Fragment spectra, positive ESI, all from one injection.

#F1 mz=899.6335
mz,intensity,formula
70.0657,100,C4H8N+
72.0813,47,C4H10N+
83.0608,10,C4H7N2+
84.0448,34,C4H6NO+
84.0812,80,C5H10N+
86.0968,83,C5H12N+
91.0546,12,C7H7+
102.0553,9,C4H8NO2+
110.0714,52,
120.0808,44,C8H10N+
129.1022,40,C6H13N2O+
136.0757,22,C8H10NO+
414.2997,40,C26H40NO3+
432.3103,18,C26H42NO4+
-> Ion formula C52H87N2O10+; adduct and structure open. This scan alone may not settle the call. Estimated probability 0.98. tR 162 s.
Possible structures for C26H43NO5 [2M+H]+ (probability): Glycoursodeoxycholic acid, CC(CCC(=O)NCC(=O)O)C1CCC2C3C(O)CC4CC(O)CCC4(C)C3CCC12C: 30% | Glycohyodeoxycholic acid, CC(CCC(=O)NCC(=O)O)C1CCC2C3CC(O)C4CC(O)CCC4(C)C3CCC12C: 5% | other: 65%

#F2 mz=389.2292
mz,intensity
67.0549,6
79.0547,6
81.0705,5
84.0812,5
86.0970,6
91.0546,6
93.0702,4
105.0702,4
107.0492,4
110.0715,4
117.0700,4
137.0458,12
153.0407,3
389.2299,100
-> Small ions: 117.0700 C9H9+, 105.0702 C8H9+, 93.0702 C7H9+, 91.0546 C7H7+, 86.0970 C5H12N+, 84.0812 C5H10N+, 81.0705 C6H9+, 79.0547 C6H7+, 67.0549 C5H7+. Often a marker: 91.0546 (benzyl or tropylium), 84.0812 (lysine or pipecolate immonium); isomers are possible. tR 166 s.

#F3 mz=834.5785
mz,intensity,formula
60.0815,6,C3H10N+
71.0735,4,
86.0969,34,C5H12N+
98.9845,3,
104.1073,3,
124.9999,21,C2H6O4P+
184.0733,100,C5H15NO4P+
185.0769,4,
341.3043,3,
834.5870,3,precursor
-> Tentatively the lipid PC 36:2;O3 (C44H84NO11P, [M+H]+). Estimated probability 0.53. tR 194 s.

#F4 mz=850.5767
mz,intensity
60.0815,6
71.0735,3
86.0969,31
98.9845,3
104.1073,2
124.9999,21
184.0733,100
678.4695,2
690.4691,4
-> Small ions: 86.0969 C5H12N+, 60.0815 C3H10N+. tR 204 s.

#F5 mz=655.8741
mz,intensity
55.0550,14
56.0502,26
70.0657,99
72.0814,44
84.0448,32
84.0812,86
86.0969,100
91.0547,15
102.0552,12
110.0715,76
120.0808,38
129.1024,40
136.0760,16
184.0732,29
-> Small ions: 120.0808 C8H10N+, 102.0552 C4H8NO2+, 91.0547 C7H7+, 86.0969 C5H12N+, 84.0812 C5H10N+, 84.0448 C4H6NO+, 72.0814 C4H10N+, 70.0657 C4H8N+, 56.0502 C3H6N+, 55.0550 C4H7+. Often a marker: 120.0808 (phenylalanine immonium), 84.0812 (lysine or pipecolate immonium), 84.0448 (glutamate or glutamine fragment); isomers are possible. tR 348 s.

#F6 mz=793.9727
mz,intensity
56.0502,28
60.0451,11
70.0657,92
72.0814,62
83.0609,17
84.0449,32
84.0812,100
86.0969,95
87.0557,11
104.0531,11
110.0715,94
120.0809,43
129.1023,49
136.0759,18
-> Small ions: 120.0809 C8H10N+, 87.0557 C3H7N2O+, 86.0969 C5H12N+, 84.0812 C5H10N+, 84.0449 C4H6NO+, 83.0609 C4H7N2+, 72.0814 C4H10N+, 70.0657 C4H8N+, 60.0451 C2H6NO+, 56.0502 C3H6N+. Often a marker: 120.0809 (phenylalanine immonium), 84.0812 (lysine or pipecolate immonium), 84.0449 (glutamate or glutamine fragment); isomers are possible. tR 349 s.

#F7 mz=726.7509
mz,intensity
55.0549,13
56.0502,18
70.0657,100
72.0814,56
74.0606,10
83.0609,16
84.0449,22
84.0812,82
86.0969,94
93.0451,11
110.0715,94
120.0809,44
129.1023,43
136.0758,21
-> Small ions: 120.0809 C8H10N+, 93.0451 C5H5N2+, 86.0969 C5H12N+, 84.0812 C5H10N+, 84.0449 C4H6NO+, 83.0609 C4H7N2+, 74.0606 C3H8NO+, 72.0814 C4H10N+, 70.0657 C4H8N+, 56.0502 C3H6N+, 55.0549 C4H7+. Often a marker: 120.0809 (phenylalanine immonium), 86.0969 (leucine or isoleucine immonium), 84.0812 (lysine or pipecolate immonium); isomers are possible. tR 353 s.

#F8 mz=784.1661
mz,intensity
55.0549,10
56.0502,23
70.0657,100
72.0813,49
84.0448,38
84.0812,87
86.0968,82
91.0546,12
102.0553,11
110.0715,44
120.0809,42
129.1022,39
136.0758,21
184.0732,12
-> Small ions: 120.0809 C8H10N+, 110.0715 C5H8N3+, 102.0553 C4H8NO2+, 91.0546 C7H7+, 86.0968 C5H12N+, 84.0812 C5H10N+, 84.0448 C4H6NO+, 72.0813 C4H10N+, 70.0657 C4H8N+, 56.0502 C3H6N+, 55.0549 C4H7+. Often a marker: 120.0809 (phenylalanine immonium), 110.0715 (histidine immonium), 84.0812 (lysine or pipecolate immonium); isomers are possible. tR 355 s.

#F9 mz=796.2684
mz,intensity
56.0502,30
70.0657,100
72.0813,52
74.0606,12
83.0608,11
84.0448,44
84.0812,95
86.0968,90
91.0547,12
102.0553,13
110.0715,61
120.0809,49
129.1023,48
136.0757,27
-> Small ions: 120.0809 C8H10N+, 110.0715 C5H8N3+, 102.0553 C4H8NO2+, 91.0547 C7H7+, 86.0968 C5H12N+, 84.0812 C5H10N+, 84.0448 C4H6NO+, 83.0608 C4H7N2+, 74.0606 C3H8NO+, 72.0813 C4H10N+, 70.0657 C4H8N+, 56.0502 C3H6N+. Often a marker: 120.0809 (phenylalanine immonium), 110.0715 (histidine immonium), 84.0812 (lysine or pipecolate immonium); isomers are possible. tR 356 s.

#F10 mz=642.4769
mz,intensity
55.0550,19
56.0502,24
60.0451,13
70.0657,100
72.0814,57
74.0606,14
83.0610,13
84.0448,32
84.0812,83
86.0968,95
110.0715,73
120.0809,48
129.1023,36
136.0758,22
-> Small ions: 120.0809 C8H10N+, 110.0715 C5H8N3+, 86.0968 C5H12N+, 84.0812 C5H10N+, 84.0448 C4H6NO+, 83.0610 C4H7N2+, 74.0606 C3H8NO+, 72.0814 C4H10N+, 70.0657 C4H8N+, 60.0451 C2H6NO+, 56.0502 C3H6N+, 55.0550 C4H7+. Often a marker: 120.0809 (phenylalanine immonium), 110.0715 (histidine immonium), 86.0968 (leucine or isoleucine immonium); isomers are possible. tR 358 s.

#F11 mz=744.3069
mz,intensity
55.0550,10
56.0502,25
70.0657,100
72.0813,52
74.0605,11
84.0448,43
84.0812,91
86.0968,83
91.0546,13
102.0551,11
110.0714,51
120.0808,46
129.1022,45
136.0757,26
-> Small ions: 120.0808 C8H10N+, 110.0714 C5H8N3+, 102.0551 C4H8NO2+, 91.0546 C7H7+, 86.0968 C5H12N+, 84.0812 C5H10N+, 84.0448 C4H6NO+, 74.0605 C3H8NO+, 72.0813 C4H10N+, 70.0657 C4H8N+, 56.0502 C3H6N+, 55.0550 C4H7+. Often a marker: 120.0808 (phenylalanine immonium), 110.0714 (histidine immonium), 84.0812 (lysine or pipecolate immonium); isomers are possible. tR 359 s.

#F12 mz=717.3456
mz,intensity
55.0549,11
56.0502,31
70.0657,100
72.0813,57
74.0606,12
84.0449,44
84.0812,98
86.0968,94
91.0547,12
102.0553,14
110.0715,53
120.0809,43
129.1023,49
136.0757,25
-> Small ions: 120.0809 C8H10N+, 110.0715 C5H8N3+, 102.0553 C4H8NO2+, 91.0547 C7H7+, 86.0968 C5H12N+, 84.0812 C5H10N+, 84.0449 C4H6NO+, 74.0606 C3H8NO+, 72.0813 C4H10N+, 70.0657 C4H8N+, 56.0502 C3H6N+, 55.0549 C4H7+. Often a marker: 120.0809 (phenylalanine immonium), 110.0715 (histidine immonium), 84.0812 (lysine or pipecolate immonium); isomers are possible. tR 360 s.

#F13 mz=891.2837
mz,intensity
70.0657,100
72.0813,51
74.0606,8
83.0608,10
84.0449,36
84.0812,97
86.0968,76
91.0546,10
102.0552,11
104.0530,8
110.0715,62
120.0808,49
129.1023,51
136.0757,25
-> Small ions: 120.0808 C8H10N+, 110.0715 C5H8N3+, 102.0552 C4H8NO2+, 91.0546 C7H7+, 86.0968 C5H12N+, 84.0812 C5H10N+, 84.0449 C4H6NO+, 83.0608 C4H7N2+, 74.0606 C3H8NO+, 72.0813 C4H10N+, 70.0657 C4H8N+. Often a marker: 120.0808 (phenylalanine immonium), 110.0715 (histidine immonium), 86.0968 (leucine or isoleucine immonium); isomers are possible. tR 361 s.

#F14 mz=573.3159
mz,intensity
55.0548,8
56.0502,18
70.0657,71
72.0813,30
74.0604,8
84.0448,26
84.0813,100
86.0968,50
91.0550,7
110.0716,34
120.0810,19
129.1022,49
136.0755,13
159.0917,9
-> Formula candidates: C31H45N2O8+ (85% of fragment height). Small ions: 159.0917 C10H11N2+, 120.0810 C8H10N+, 91.0550 C7H7+, 86.0968 C5H12N+, 84.0813 C5H10N+, 84.0448 C4H6NO+, 74.0604 C3H8NO+, 72.0813 C4H10N+, 70.0657 C4H8N+, 56.0502 C3H6N+, 55.0548 C4H7+. Often a marker: 120.0810 (phenylalanine immonium), 86.0968 (leucine or isoleucine immonium), 84.0813 (lysine or pipecolate immonium); isomers are possible. tR 364 s.

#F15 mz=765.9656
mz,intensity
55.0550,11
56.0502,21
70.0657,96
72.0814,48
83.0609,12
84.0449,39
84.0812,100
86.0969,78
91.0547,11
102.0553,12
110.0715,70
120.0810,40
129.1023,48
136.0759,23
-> Small ions: 120.0810 C8H10N+, 102.0553 C4H8NO2+, 91.0547 C7H7+, 86.0969 C5H12N+, 84.0812 C5H10N+, 84.0449 C4H6NO+, 83.0609 C4H7N2+, 72.0814 C4H10N+, 70.0657 C4H8N+, 56.0502 C3H6N+, 55.0550 C4H7+. Often a marker: 120.0810 (phenylalanine immonium), 86.0969 (leucine or isoleucine immonium), 84.0812 (lysine or pipecolate immonium); isomers are possible. tR 366 s.

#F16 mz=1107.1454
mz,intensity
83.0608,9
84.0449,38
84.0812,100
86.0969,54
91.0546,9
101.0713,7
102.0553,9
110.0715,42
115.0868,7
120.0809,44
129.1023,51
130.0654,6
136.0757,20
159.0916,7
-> Small ions: 159.0916 C10H11N2+, 130.0654 C9H8N+, 120.0809 C8H10N+, 115.0868 C5H11N2O+, 110.0715 C5H8N3+, 102.0553 C4H8NO2+, 101.0713 C4H9N2O+, 91.0546 C7H7+, 86.0969 C5H12N+, 84.0812 C5H10N+, 84.0449 C4H6NO+, 83.0608 C4H7N2+. Often a marker: 120.0809 (phenylalanine immonium), 110.0715 (histidine immonium), 86.0969 (leucine or isoleucine immonium); isomers are possible. tR 366 s.

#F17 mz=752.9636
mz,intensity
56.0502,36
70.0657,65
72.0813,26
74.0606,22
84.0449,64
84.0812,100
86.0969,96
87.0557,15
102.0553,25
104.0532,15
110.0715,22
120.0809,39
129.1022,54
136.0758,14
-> Small ions: 120.0809 C8H10N+, 110.0715 C5H8N3+, 102.0553 C4H8NO2+, 87.0557 C3H7N2O+, 86.0969 C5H12N+, 84.0812 C5H10N+, 84.0449 C4H6NO+, 74.0606 C3H8NO+, 72.0813 C4H10N+, 70.0657 C4H8N+, 56.0502 C3H6N+. Often a marker: 120.0809 (phenylalanine immonium), 110.0715 (histidine immonium), 86.0969 (leucine or isoleucine immonium); isomers are possible. tR 367 s.

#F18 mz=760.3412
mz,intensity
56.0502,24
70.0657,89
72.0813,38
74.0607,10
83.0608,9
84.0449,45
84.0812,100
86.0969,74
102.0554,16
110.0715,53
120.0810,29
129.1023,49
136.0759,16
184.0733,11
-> Small ions: 120.0810 C8H10N+, 110.0715 C5H8N3+, 102.0554 C4H8NO2+, 86.0969 C5H12N+, 84.0812 C5H10N+, 84.0449 C4H6NO+, 83.0608 C4H7N2+, 74.0607 C3H8NO+, 72.0813 C4H10N+, 70.0657 C4H8N+, 56.0502 C3H6N+. Often a marker: 120.0810 (phenylalanine immonium), 110.0715 (histidine immonium), 84.0812 (lysine or pipecolate immonium); isomers are possible. tR 367 s.

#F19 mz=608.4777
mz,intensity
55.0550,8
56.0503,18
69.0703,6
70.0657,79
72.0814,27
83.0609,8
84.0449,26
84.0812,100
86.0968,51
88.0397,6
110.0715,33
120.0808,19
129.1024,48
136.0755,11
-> Small ions: 120.0808 C8H10N+, 88.0397 C3H6NO2+, 86.0968 C5H12N+, 84.0812 C5H10N+, 84.0449 C4H6NO+, 83.0609 C4H7N2+, 72.0814 C4H10N+, 70.0657 C4H8N+, 69.0703 C5H9+, 56.0503 C3H6N+, 55.0550 C4H7+. Often a marker: 120.0808 (phenylalanine immonium), 86.0968 (leucine or isoleucine immonium), 84.0812 (lysine or pipecolate immonium); isomers are possible. tR 367 s.

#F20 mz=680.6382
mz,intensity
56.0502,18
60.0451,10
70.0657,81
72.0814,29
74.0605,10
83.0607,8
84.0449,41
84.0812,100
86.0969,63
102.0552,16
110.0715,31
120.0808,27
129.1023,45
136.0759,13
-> Small ions: 120.0808 C8H10N+, 110.0715 C5H8N3+, 102.0552 C4H8NO2+, 86.0969 C5H12N+, 84.0812 C5H10N+, 84.0449 C4H6NO+, 83.0607 C4H7N2+, 74.0605 C3H8NO+, 72.0814 C4H10N+, 70.0657 C4H8N+, 60.0451 C2H6NO+, 56.0502 C3H6N+. Often a marker: 120.0808 (phenylalanine immonium), 110.0715 (histidine immonium), 86.0969 (leucine or isoleucine immonium); isomers are possible. tR 368 s.

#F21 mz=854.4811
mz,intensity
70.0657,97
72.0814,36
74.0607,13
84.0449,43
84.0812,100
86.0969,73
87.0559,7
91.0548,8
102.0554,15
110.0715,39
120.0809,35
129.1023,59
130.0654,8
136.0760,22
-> Small ions: 130.0654 C9H8N+, 120.0809 C8H10N+, 102.0554 C4H8NO2+, 91.0548 C7H7+, 87.0559 C3H7N2O+, 86.0969 C5H12N+, 84.0812 C5H10N+, 84.0449 C4H6NO+, 74.0607 C3H8NO+, 72.0814 C4H10N+, 70.0657 C4H8N+. Often a marker: 120.0809 (phenylalanine immonium), 86.0969 (leucine or isoleucine immonium), 84.0812 (lysine or pipecolate immonium); isomers are possible. tR 368 s.

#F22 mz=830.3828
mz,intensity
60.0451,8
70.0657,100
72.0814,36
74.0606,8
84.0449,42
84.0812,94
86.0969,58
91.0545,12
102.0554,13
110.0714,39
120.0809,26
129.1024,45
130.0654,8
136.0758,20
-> Small ions: 130.0654 C9H8N+, 120.0809 C8H10N+, 110.0714 C5H8N3+, 102.0554 C4H8NO2+, 91.0545 C7H7+, 86.0969 C5H12N+, 84.0812 C5H10N+, 84.0449 C4H6NO+, 74.0606 C3H8NO+, 72.0814 C4H10N+, 70.0657 C4H8N+, 60.0451 C2H6NO+. Often a marker: 120.0809 (phenylalanine immonium), 110.0714 (histidine immonium), 86.0969 (leucine or isoleucine immonium); isomers are possible. tR 369 s.

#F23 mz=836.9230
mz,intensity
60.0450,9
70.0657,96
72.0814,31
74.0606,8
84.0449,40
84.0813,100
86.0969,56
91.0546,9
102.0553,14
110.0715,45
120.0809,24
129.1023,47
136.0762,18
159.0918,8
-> Small ions: 159.0918 C10H11N2+, 136.0762 C8H10NO+, 120.0809 C8H10N+, 102.0553 C4H8NO2+, 91.0546 C7H7+, 86.0969 C5H12N+, 84.0813 C5H10N+, 84.0449 C4H6NO+, 74.0606 C3H8NO+, 72.0814 C4H10N+, 70.0657 C4H8N+, 60.0450 C2H6NO+. Often a marker: 136.0762 (tyrosine immonium), 120.0809 (phenylalanine immonium), 86.0969 (leucine or isoleucine immonium); isomers are possible. tR 370 s.

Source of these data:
Species: Golden Syrian hamster
Instrument: Q Exactive Plus
Treatment: no antibiotics
Method: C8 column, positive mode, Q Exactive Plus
Health: infected with Leishmania donovani
Material: liver
Title: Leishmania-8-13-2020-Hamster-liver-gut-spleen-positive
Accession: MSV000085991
